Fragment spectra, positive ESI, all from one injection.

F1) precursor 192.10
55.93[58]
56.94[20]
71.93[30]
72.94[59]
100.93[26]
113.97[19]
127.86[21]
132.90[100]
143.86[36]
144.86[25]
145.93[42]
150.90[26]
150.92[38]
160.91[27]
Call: Likely inorganic or metal-containing ion. This scan alone may not settle the call. Confidence 0.78. Retention 1182 s.

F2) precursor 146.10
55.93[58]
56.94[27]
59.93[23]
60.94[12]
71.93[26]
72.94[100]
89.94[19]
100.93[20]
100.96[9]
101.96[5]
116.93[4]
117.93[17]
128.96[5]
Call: Likely inorganic or metal-containing ion. This scan alone may not settle the call. Confidence 0.78. Retention 1182 s.

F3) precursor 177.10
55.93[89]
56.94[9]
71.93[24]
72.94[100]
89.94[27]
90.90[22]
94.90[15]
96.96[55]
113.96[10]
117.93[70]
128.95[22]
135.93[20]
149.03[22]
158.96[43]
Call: Likely inorganic or metal-containing ion. This scan alone may not settle the call. Confidence 0.78. Retention 1182 s.

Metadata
Instrument: ABI Sciex 5600 TripleTOF
Run type: standard
Sample: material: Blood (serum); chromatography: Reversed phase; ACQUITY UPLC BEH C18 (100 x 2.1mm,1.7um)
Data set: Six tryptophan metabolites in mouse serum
